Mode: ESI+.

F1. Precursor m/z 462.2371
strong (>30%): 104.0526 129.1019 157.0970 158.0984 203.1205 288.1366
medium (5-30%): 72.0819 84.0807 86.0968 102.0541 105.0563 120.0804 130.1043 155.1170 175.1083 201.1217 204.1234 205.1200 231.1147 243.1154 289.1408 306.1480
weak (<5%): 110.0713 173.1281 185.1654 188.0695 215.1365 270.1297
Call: Fragments with one fitting formula: 102.0541 C4H8NO2+, 86.0968 C5H12N+, 84.0807 C5H10N+. RT 2.9 min.

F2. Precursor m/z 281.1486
strong (>30%): 110.0699 120.0801 129.1024 136.0751 [C8H10NO+]
medium (5-30%): 72.0829 84.0459 84.0816 [C5H10N+] 86.0982 103.0552 116.0691 119.0501 130.0860 [C6H12NO2+] 137.0774 147.1126 [C6H15N2O2+] 151.0752 [C9H11O2+] 156.0762 158.0902 173.1269 [C8H17N2O2+] 175.1184 193.0866 [C11H13O3+ (loss of C3H8N2O)] 210.1118 [C11H16NO3+ (loss of C3H5NO)] 235.1166 269.1595
weak (<5%): 70.0655 [C4H8N+] 91.0539 [C7H7+] 120.0537 147.0463 186.0905 [C12H12NO+ (loss of C2H9NO3)]
Call: [M+H]+ of C14H20N2O4; probably Tyrosyl-Valine, CC(C)C(NC(=O)C(N)Cc1ccc(O)cc1)C(=O)O or a near isomer. Confidence 0.87. RT 2.9 min.
Candidates for C14H20N2O4 [M+H]+, with the chance of each: Tyrosyl-Valine, CC(C)C(NC(=O)C(N)Cc1ccc(O)cc1)C(=O)O (39%); something else (61%)

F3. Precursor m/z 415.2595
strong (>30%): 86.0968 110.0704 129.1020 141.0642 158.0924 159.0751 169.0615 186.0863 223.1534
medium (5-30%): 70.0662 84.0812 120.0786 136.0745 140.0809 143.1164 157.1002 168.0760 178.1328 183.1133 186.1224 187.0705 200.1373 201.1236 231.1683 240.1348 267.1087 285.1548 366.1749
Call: Fragments with one fitting formula: 157.1002 C12H13+, 140.0809 C6H10N3O+, 110.0704 C5H8N3+, 86.0968 C5H12N+, 84.0812 C5H10N+. Often a marker: 110.0704 (histidine immonium), 86.0968 (leucine or isoleucine immonium), 84.0812 (lysine or pipecolate immonium); isomers are possible. RT 2.9 min.

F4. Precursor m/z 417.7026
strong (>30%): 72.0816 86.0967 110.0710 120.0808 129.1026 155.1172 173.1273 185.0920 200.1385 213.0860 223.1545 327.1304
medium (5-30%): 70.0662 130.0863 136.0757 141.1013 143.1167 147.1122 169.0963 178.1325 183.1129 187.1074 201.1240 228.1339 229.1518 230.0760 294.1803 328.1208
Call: Fragments with one fitting formula: 147.1122 C6H15N2O2+, 136.0757 C8H10NO+, 130.0863 C6H12NO2+, 86.0967 C5H12N+, 72.0816 C4H10N+. Often a marker: 136.0757 (tyrosine immonium), 86.0967 (leucine or isoleucine immonium); isomers are possible. RT 3.0 min.

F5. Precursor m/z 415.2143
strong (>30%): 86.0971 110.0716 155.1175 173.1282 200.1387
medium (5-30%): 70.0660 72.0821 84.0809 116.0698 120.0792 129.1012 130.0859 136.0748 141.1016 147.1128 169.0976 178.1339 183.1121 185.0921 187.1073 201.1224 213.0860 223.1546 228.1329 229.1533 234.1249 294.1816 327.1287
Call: Fragments with one fitting formula: 116.0698 C5H10NO2+, 86.0971 C5H12N+, 84.0809 C5H10N+, 70.0660 C4H8N+. Often a marker: 86.0971 (leucine or isoleucine immonium); isomers are possible. RT 3.0 min.

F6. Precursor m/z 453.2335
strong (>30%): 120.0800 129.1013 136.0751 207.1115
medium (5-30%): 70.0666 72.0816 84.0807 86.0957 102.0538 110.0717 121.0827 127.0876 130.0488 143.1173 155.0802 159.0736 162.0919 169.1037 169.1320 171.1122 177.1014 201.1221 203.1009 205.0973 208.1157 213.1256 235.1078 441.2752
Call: Fragments with one fitting formula: 130.0488 C5H8NO3+, 102.0538 C4H8NO2+, 86.0957 C5H12N+, 84.0807 C5H10N+, 72.0816 C4H10N+. Often a marker: 86.0957 (leucine or isoleucine immonium); isomers are possible. RT 3.0 min.

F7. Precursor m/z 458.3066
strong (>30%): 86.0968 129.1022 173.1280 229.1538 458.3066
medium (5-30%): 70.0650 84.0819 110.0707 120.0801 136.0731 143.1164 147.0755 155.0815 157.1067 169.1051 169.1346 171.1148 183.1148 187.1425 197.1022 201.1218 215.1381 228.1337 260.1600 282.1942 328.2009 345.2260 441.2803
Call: Mass differences fit NH3 to 441.2803. Fragments with one fitting formula: 147.0755 C5H11N2O3+, 86.0968 C5H12N+, 70.0650 C4H8N+. Often a marker: 86.0968 (leucine or isoleucine immonium), 70.0650 (proline immonium); isomers are possible. RT 3.0 min.

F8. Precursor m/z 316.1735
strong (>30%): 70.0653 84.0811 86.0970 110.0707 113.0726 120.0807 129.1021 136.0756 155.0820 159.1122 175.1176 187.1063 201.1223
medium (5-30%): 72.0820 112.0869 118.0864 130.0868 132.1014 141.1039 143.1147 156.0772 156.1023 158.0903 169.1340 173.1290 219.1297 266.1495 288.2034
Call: Fragments with one fitting formula: 169.1340 C9H17N2O+, 136.0756 C8H10NO+, 130.0868 C6H12NO2+, 118.0864 C5H12NO2+, 86.0970 C5H12N+, 84.0811 C5H10N+, 70.0653 C4H8N+. Often a marker: 136.0756 (tyrosine immonium), 86.0970 (leucine or isoleucine immonium), 84.0811 (lysine or pipecolate immonium); isomers are possible. RT 3.0 min.

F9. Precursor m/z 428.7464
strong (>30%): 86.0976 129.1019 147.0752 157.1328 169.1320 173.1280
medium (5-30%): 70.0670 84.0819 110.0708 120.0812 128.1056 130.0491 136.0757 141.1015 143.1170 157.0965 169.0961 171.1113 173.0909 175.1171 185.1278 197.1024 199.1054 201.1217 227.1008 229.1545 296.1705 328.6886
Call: Fragments with one fitting formula: 173.0909 C7H13N2O3+, 147.0752 C5H11N2O3+, 136.0757 C8H10NO+, 130.0491 C5H8NO3+. Often a marker: 136.0757 (tyrosine immonium); isomers are possible. RT 3.1 min.

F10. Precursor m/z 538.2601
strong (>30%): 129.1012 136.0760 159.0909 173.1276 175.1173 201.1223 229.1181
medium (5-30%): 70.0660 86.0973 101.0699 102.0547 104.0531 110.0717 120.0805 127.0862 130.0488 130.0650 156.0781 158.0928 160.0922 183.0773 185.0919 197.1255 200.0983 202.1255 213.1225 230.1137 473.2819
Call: Fragments with one fitting formula: 159.0909 C10H11N2+, 136.0760 C8H10NO+, 130.0650 C9H8N+, 130.0488 C5H8NO3+, 102.0547 C4H8NO2+, 101.0699 C4H9N2O+, 70.0660 C4H8N+. Often a marker: 159.0909 (tryptophan immonium), 136.0760 (tyrosine immonium), 130.0650 (indole methylene); isomers are possible. RT 3.1 min.

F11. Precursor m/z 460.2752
strong (>30%): 86.0971 [C5H12N+] 129.1016 157.0969 [C7H13N2O2+] 187.1434 [C9H19N2O2+] 215.1387 [C10H19N2O3+] 240.1339 [C11H18N3O3+]
medium (5-30%): 72.0817 84.0815 [C5H10N+] 116.0692 120.0802 136.0744 [C8H10NO+] 143.1168 [C7H15N2O+] 147.0771 155.1171 [C8H15N2O+] 169.1326 [C9H17N2O+] 173.1282 [C8H17N2O2+] 183.1106 185.1634 [C10H21N2O+] 197.1273 [C10H17N2O2+] 201.1222 [C9H17N2O3+] 203.1375 [C9H19N2O3+] 213.0890 217.1186 [C9H17N2O4+] 218.1499 [C9H20N3O3+] 226.1192 243.1333 [C11H19N2O4+] 258.1433 [C11H20N3O4+] 325.2213
Call: C20H38N5O7+; most likely C20H37N5O7 as [M+H]+. No structure assigned. Confidence 0.81. RT 3.1 min.

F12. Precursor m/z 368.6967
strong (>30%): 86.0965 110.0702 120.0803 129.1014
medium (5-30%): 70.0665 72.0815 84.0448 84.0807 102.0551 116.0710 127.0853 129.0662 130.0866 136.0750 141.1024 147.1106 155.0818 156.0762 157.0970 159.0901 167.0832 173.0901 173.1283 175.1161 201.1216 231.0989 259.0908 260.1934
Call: Fragments with one fitting formula: 141.1024 C7H13N2O+, 130.0866 C6H12NO2+, 116.0710 C5H10NO2+, 102.0551 C4H8NO2+, 86.0965 C5H12N+, 84.0807 C5H10N+, 84.0448 C4H6NO+, 72.0815 C4H10N+. Often a marker: 86.0965 (leucine or isoleucine immonium), 84.0807 (lysine or pipecolate immonium); isomers are possible. RT 3.1 min.

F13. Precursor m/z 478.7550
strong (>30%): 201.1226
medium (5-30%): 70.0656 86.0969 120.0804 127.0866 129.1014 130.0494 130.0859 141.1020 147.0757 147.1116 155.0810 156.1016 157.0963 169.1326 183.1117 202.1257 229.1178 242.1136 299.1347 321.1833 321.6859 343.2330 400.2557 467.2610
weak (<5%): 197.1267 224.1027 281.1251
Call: Fragments with one fitting formula: 147.1116 C6H15N2O2+, 147.0757 C5H11N2O3+, 130.0494 C5H8NO3+, 127.0866 C6H11N2O+, 86.0969 C5H12N+, 70.0656 C4H8N+. RT 3.1 min.

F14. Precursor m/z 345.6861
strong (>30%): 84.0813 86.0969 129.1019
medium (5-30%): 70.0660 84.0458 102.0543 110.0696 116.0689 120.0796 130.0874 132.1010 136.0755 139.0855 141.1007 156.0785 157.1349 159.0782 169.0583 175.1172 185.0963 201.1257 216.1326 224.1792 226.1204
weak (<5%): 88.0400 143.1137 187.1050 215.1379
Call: Fragments with one fitting formula: 102.0543 C4H8NO2+, 86.0969 C5H12N+, 84.0813 C5H10N+. Often a marker: 86.0969 (leucine or isoleucine immonium), 84.0813 (lysine or pipecolate immonium); isomers are possible. RT 3.1 min.

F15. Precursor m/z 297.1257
strong (>30%): 84.0814 [C5H10N+] 86.0967 [C5H12N+] 110.0705 120.0803 129.1016
medium (5-30%): 61.0117 70.0654 [C4H8N+] 72.0822 84.0444 [C4H6NO+] 91.0562 104.0517 [C4H10NS+] 116.0691 128.0711 [C6H10NO2+] 130.0635 130.0876 136.0767 143.1180 [C7H15N2O+] 147.1118 [C6H15N2O2+] 155.1218 156.0771 156.1009 [C8H14NO2+] 175.1161 181.1047 [C11H17S+] 183.1149 195.0877 201.1251 215.1180 [C13H15N2O+ (loss of CH6O2S)] 237.1304
Call: [M+H]+ of C14H20N2O3S; probably H-Met-Phe-OH, CSCCC(N)C(=O)NC(Cc1ccccc1)C(=O)O or a near isomer. This scan alone may not settle the call. Confidence 0.76. RT 3.1 min.
Candidates for C14H20N2O3S [M+H]+, with the chance of each: H-Met-Phe-OH, CSCCC(N)C(=O)NC(Cc1ccccc1)C(=O)O (25%); something else (75%)

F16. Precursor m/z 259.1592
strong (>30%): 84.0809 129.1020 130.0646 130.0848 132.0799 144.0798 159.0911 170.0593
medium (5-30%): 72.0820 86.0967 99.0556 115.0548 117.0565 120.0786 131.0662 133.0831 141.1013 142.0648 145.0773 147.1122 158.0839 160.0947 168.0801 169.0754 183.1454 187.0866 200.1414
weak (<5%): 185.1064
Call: Fragments with one fitting formula: 99.0556 C4H7N2O+, 86.0967 C5H12N+, 84.0809 C5H10N+. Often a marker: 84.0809 (lysine or pipecolate immonium); isomers are possible. RT 3.1 min.

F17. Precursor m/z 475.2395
strong (>30%): 86.0967 [C5H12N+] 132.1013 [C6H14NO2+] 185.0544 [C7H9N2O4+] 201.1230 [C9H17N2O3+] 203.0647 [C7H11N2O5+] 229.1179 [C10H17N2O4+] 231.0609 [C8H11N2O6+] 247.1282 [C10H19N2O5+]
medium (5-30%): 87.1005 120.0792 129.1016 136.0745 [C8H10NO+] 141.1012 [C7H13N2O+] 143.1174 [C7H15N2O+] 147.0770 [C5H11N2O3+] 159.0759 [C6H11N2O3+] 166.0864 [C9H12NO2+] 173.1274 [C8H17N2O2+] 183.1113 [C9H15N2O2+] 187.1073 [C8H15N2O3+] 187.1431 [C9H19N2O2+] 199.1420 202.1263 212.0903 [C10H14NO4+] 215.1379 [C10H19N2O3+] 260.1599 [C11H22N3O4+] 344.1444 [C14H22N3O7+] 362.1536 [C14H24N3O8+]
Call: Ion formula probably C20H35N4O9+. Confidence 0.56. RT 3.2 min.

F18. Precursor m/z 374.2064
strong (>30%): 86.0967 [C5H12N+] 110.0716 [C5H8N3+] 120.0803 129.1021 157.1335 [C8H17N2O+]
medium (5-30%): 70.0672 72.0814 [C4H10N+] 84.0451 [C4H6NO+] 84.0812 [C5H10N+] 102.0548 [C4H8NO2+] 104.0525 130.0873 132.1036 136.0750 [C8H10NO+] 143.1171 [C7H15N2O+] 146.0621 147.1122 [C6H15N2O2+] 156.0767 [C6H10N3O2+] 158.1351 159.0894 169.1351 171.1125 [C8H15N2O2+] 175.1195 185.1273 [C9H17N2O2+] 189.1216 [C8H17N2O3+] 200.1294 227.1119 323.1975
Call: Ion formula probably C20H28N3O4+. This ion alone may not settle the call. Confidence 0.89. RT 3.2 min.

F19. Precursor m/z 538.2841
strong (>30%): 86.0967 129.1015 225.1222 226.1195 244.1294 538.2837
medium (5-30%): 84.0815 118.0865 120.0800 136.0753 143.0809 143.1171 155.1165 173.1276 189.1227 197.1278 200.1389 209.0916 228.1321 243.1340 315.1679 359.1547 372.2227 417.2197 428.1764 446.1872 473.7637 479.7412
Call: Fragments with one fitting formula: 143.0809 C6H11N2O2+, 118.0865 C5H12NO2+, 86.0967 C5H12N+, 84.0815 C5H10N+. Often a marker: 86.0967 (leucine or isoleucine immonium), 84.0815 (lysine or pipecolate immonium); isomers are possible. RT 3.2 min.

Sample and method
Source given for the study: food metagenome
MS platform: maXis
Preparation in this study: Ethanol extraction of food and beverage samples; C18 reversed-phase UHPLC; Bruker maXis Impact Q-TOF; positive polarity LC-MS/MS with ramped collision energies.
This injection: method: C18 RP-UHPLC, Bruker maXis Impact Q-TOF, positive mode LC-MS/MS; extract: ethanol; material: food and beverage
Project: Global Foodomics dataset 3500
MassIVE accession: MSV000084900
